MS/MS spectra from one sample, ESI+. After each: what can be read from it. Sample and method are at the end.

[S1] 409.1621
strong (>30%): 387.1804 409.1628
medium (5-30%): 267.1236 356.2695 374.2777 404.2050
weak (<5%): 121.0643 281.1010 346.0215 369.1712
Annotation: Ion formula probably C22H26NaO6+. Another ion of the same compound would help confirm this. Much of the strong signal is not assigned to this ion. Eluted at 0.6 min.

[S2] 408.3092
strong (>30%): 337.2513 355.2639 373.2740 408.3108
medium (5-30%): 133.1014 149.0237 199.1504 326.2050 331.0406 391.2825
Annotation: [M+NH4]+ of C24H38O4; probably 12-Ketolithocholic acid, CC(CCC(=O)O)C1CCC2C3CCC4CC(O)CCC4(C)C3CC(=O)C12C or a near isomer. Confidence 0.84. Eluted at 0.6 min.
Structure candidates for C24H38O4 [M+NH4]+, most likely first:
- 12-Ketolithocholic acid, CC(CCC(=O)O)C1CCC2C3CCC4CC(O)CCC4(C)C3CC(=O)C12C 41%
- 3a,7k-chenodeoxy-cholic-acid, CC(CCC(=O)O)C1CCC2C3C(=O)CC4CC(O)CCC4(C)C3CCC12C 12%
- 7beta-Hydroxy-12-oxo-5beta-cholan-24-oic Acid, CC(CCC(=O)O)C1CCC2C3C(O)CC4CCCCC4(C)C3CC(=O)C12C 11%
- 3beta-Hydroxy-11-oxo-5beta-cholan-24-oic Acid, CC(CCC(=O)O)C1CCC2C3CCC4CC(O)CCC4(C)C3C(=O)CC12C 7%
- CC(CC(O)C(=O)O)C1CCC2C3CCC4CCCCC4(C)C3CC(=O)C12C 5%
- none of these 24%

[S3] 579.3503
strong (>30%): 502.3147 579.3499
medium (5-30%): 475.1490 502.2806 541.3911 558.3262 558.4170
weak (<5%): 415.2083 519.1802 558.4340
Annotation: Ion formula probably C27H56KO10+. Another ion of the same compound would help confirm this. Eluted at 0.6 min.

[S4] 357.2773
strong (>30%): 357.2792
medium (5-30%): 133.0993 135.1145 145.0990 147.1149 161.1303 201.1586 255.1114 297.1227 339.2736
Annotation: Ion formula probably C24H37O2+. Eluted at 0.6 min.

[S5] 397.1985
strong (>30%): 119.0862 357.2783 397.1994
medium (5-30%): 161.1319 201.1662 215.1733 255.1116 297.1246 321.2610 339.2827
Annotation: The ion is C24H29O5+. This scan alone may not settle the call. Eluted at 0.6 min.

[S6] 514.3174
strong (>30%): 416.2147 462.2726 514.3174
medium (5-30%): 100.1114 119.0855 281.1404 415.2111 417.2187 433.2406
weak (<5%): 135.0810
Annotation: By mass alone: 119.0855 C9H11+, 100.1114 C6H14N+. Eluted at 0.6 min.

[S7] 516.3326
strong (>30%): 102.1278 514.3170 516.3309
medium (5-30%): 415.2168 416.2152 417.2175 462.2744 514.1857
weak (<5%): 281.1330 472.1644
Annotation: Ranked ion formulas (unconfirmed): C30H46NO6+ (score 0.36, explains 50%). By mass alone: 102.1278 C6H16N+. Eluted at 0.6 min.

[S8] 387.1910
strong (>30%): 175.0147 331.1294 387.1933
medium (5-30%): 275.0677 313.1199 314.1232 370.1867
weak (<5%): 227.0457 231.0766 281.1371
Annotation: Ranked ion formulas (unconfirmed): C17H33NaO6P+ (score 0.13, explains 94%). Losses from the precursor: C4H8 to 331.1294. Eluted at 0.8 min.

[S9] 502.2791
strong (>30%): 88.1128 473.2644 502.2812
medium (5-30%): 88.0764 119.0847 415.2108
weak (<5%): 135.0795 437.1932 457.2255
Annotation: By mass alone: 88.1128 C5H14N+, 88.0764 C4H10NO+. Eluted at 0.8 min.

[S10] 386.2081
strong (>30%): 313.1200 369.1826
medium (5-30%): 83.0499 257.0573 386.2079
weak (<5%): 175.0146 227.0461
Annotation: Ion formula probably C19H33NO5P+. Confidence 0.57. Eluted at 0.8 min.

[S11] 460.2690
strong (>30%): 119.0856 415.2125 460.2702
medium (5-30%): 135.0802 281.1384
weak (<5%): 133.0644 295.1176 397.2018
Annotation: Ion formula probably C26H38NO6+. Confidence 0.59. Eluted at 0.9 min.

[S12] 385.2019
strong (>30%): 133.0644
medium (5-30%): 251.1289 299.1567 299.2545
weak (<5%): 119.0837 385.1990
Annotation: Likely formula C23H28O5 ([M+H]+, ion C23H29O5+). Confidence 0.84. Eluted at 0.9 min.

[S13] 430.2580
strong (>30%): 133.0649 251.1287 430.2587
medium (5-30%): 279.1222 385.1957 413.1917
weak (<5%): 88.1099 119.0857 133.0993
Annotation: Ranked ion formulas (unconfirmed): C23H37NNaO5+ (score 0.08, explains 85%). Eluted at 0.9 min.

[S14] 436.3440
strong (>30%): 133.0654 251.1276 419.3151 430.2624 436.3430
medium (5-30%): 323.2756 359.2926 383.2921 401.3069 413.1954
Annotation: Ion formula probably C26H46NO4+. Confidence 0.86. Eluted at 0.9 min.

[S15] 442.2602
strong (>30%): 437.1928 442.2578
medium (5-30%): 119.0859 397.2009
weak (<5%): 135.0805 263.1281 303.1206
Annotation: Losses from the precursor: C2H7N to 397.2009. By mass alone: 119.0859 C9H11+. Eluted at 0.9 min.

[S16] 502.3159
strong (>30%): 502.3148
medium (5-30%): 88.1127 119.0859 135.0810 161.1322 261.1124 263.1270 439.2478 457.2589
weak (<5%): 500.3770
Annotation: Ranked ion formulas (unconfirmed): C29H44NO6+ (score 0.42, explains 75%). Losses from the precursor: C2H7N to 457.2589. By mass alone: 119.0859 C9H11+, 88.1127 C5H14N+. Eluted at 1.0 min.

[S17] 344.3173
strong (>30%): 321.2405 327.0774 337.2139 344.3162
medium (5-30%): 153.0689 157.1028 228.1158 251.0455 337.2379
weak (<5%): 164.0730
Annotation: Ion formula probably C20H42NO3+. This scan alone may not settle the call. Much of the strong signal is not assigned to this ion. Eluted at 1.0 min.

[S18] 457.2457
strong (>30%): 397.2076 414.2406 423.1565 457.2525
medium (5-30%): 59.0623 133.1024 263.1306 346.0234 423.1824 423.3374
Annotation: Losses from the precursor: HNCO to 414.2406. By mass alone: 133.1024 C10H13+. Eluted at 1.0 min.

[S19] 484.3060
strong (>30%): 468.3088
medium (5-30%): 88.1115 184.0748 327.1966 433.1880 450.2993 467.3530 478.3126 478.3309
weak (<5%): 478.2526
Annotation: Ranked ion formulas (unconfirmed): C29H42NO5+ (score 0.38, explains 55%). By mass alone: 88.1115 C5H14N+. Eluted at 1.0 min.

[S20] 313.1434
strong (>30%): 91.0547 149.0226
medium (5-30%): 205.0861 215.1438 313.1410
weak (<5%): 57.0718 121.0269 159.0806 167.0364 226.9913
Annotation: [M+H]+ of C19H20O4; probably Benzyl butyl phthalate, CCCCOC(=O)c1ccccc1C(=O)OCc1ccccc1 or a near isomer. Confidence 0.80. Eluted at 1.1 min.
Structure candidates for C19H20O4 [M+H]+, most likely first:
- Benzyl butyl phthalate, CCCCOC(=O)c1ccccc1C(=O)OCc1ccccc1 44%
- none of these 56%

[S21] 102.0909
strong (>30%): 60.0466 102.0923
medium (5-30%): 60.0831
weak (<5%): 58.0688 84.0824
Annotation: Ion formula probably C5H12NO+. Much of the strong signal is not assigned to this ion. Eluted at 1.1 min.

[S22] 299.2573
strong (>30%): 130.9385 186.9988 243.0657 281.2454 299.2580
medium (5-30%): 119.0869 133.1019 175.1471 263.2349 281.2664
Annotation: The ion is C18H35O3+. This scan alone may not settle the call. Eluted at 1.1 min.

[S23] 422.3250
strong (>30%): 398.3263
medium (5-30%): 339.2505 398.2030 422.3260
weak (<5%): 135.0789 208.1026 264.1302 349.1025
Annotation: Ranked ion formulas (unconfirmed): C25H44NO4+ (score 0.21, explains 50%). Eluted at 1.1 min.

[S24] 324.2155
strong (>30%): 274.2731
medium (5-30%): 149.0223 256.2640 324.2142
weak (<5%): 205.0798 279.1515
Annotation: Ion formula probably C18H30NO4+. Much of the strong signal is not assigned to this ion. Eluted at 1.1 min.

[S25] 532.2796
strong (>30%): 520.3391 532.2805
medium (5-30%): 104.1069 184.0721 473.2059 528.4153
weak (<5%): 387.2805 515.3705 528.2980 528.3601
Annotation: Losses from the precursor: C3H9N to 473.2059. By mass alone: 104.1069 C5H14NO+. Possible markers: 104.1069 (choline). Eluted at 1.2 min.

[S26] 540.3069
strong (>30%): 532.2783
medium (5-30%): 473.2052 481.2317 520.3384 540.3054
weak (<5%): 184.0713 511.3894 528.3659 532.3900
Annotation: Ion formula probably C26H48NNaO7P+. Much of the strong signal is not assigned to this ion. Eluted at 1.2 min.

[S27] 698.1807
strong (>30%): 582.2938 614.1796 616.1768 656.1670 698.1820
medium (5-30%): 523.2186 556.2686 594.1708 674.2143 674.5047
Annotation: Ion formula probably C35H41BrNO7S+. Confidence 0.66. Eluted at 1.2 min.

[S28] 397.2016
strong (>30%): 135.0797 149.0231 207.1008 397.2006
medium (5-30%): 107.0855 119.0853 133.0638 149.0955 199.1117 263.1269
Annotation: Ion formula probably C24H29O5+. Confidence 0.58. Eluted at 1.2 min.
Structure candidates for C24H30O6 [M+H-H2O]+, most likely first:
- Dimethyldibenzylidene sorbitol, Cc1ccc(C2OC3COC(c4ccc(C)c(C)c4)OC3C(C(O)CO)O2)cc1C 10%
- Cc1cc(C)cc(C2OC3COC(c4cc(C)cc(C)c4)OC3C(C(O)CO)O2)c1 3%
- none of these 87%

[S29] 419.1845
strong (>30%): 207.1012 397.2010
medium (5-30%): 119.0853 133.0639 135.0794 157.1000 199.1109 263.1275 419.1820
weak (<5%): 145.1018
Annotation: Ion formula probably C24H28NaO5+. Much of the strong signal is not assigned to this ion. Eluted at 1.2 min.

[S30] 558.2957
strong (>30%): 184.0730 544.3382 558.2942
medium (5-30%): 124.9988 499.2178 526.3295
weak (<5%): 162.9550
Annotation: Tentatively the lipid LPC 18:2 (C26H50NO7P, [M+K]+). Confidence 0.60. Eluted at 1.2 min.

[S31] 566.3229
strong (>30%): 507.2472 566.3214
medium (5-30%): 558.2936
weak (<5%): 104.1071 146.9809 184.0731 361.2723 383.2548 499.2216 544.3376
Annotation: Likely formula C28H50NO7P ([M+Na]+, ion C28H50NNaO7P+). Likely class: Glycerophospholipids. Confidence 0.98. Eluted at 1.2 min.

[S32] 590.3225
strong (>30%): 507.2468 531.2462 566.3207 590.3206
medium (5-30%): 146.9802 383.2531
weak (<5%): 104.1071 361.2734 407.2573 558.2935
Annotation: Ion formula probably C30H50NNaO7P+. Likely class: Glycerophospholipids. Confidence 0.84. Eluted at 1.2 min.

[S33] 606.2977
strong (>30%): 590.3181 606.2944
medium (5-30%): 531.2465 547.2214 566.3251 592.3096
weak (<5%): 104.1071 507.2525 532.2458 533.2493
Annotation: Ion formula probably C30H50KNO7P+. Another ion of the same compound would help confirm this. Eluted at 1.2 min.

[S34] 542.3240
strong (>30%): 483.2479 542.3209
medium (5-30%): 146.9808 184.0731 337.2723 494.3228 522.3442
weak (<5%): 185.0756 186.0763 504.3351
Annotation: Likely formula C26H50NO7P ([M+Na]+, ion C26H50NNaO7P+). Likely class: Glycerophospholipids. Confidence 0.96. Eluted at 1.2 min.

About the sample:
Organism or sample type: Mus musculus
Run details: treatment: maternal Mediterranean high-fat diet, no BPA; material: plasma; time: 10 months
Project: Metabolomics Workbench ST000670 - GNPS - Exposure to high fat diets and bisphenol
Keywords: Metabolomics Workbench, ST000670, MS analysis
